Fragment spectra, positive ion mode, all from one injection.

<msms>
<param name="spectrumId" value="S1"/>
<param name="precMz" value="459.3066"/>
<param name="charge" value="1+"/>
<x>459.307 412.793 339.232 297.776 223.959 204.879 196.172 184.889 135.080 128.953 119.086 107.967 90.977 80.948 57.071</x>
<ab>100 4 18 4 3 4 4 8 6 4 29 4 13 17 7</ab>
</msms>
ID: By mass alone: 119.086 C9H11+, 57.071 C4H9+. It comes off at 308 s.

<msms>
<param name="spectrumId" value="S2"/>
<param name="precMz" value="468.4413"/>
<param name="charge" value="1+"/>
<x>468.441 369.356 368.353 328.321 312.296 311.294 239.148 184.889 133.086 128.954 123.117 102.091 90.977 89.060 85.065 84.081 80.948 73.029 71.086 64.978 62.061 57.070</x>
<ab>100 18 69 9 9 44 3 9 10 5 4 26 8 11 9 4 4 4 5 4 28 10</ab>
<annotation>"C29H58NO3+ (precursor)" "" "C23H46NO2+" "C20H42NO2+" "" "C20H39O2+" "" "" "" "" "C9H15+" "C5H12NO+" "" "" "C5H9O+" "C5H10N+" "" "C3H5O2+" "C5H11+" "" "C2H8NO+" "C4H9+"</annotation>
</msms>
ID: Likely formula C29H57NO3 ([M+H]+, ion C29H58NO3+). Confidence 0.72. It comes off at 308 s.
Candidates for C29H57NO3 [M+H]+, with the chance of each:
CCCCCCCCCCCCCCCCCC(=O)OCCN1C(C)(C)CC(O)CC1(C)C (0.29)
not listed (0.71)

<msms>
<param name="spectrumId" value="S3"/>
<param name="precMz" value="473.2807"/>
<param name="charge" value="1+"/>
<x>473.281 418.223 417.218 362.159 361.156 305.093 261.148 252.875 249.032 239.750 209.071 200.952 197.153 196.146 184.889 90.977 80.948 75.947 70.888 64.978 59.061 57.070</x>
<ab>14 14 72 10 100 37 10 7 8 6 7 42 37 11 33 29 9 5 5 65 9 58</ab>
<annotation>"C28H42O4P+ (precursor)" "" "C24H34O4P+ (loss of C4H8)" "" "C20H26O4P+" "C16H18O4P+" "" "" "C12H10O4P+" "" "" "" "" "" "" "" "" "" "" "" "" "C4H9+"</annotation>
</msms>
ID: Likely formula C28H41O4P ([M+H]+, ion C28H42O4P+). Confidence 0.74. It comes off at 308 s.
Candidates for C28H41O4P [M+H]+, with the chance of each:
CC(C)(C)c1cc2c(c(C(C)(C)C)c1)OP(=O)(O)Oc1c-2cc(C(C)(C)C)cc1C(C)(C)C (0.48)
not listed (0.52)

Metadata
Mass spectrometer: Q Exactive
Sample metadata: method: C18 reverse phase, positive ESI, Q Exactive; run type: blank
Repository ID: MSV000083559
